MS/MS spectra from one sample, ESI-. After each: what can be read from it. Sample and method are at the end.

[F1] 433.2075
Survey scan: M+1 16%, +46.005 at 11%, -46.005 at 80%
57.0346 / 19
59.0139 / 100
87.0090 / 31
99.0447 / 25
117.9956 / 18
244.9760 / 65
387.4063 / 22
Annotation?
Tentative composition C20H33O10-. This scan alone may not settle the call. Estimated probability 0.79. It comes off at 16.3 min. Collision energy 30.
Peak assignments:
m/z 57.0346 C3H5O-
m/z 59.0139 C2H3O2-
m/z 87.0090 C3H3O3-
m/z 99.0447 C5H7O2-

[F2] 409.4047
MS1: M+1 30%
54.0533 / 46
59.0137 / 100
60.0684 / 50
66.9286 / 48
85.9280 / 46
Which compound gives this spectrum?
Tentative composition C27H53O2-. Some main peaks are unassigned, so the spectrum may be mixed. It comes off at 16.3 min. Collision energy 30.

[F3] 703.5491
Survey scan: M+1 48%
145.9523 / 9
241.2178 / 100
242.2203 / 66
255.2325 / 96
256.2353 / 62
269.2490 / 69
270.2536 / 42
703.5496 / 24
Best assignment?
A weak lead: PE O-34:1, C39H78NO7P, [M-H]-. What was isolated is the M+1 isotope of that ion. Estimated probability 0.67. It comes off at 16.3 min. Collision energy 30.

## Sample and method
MS platform: Thermo Orbitrap ID-X Tribrid
Run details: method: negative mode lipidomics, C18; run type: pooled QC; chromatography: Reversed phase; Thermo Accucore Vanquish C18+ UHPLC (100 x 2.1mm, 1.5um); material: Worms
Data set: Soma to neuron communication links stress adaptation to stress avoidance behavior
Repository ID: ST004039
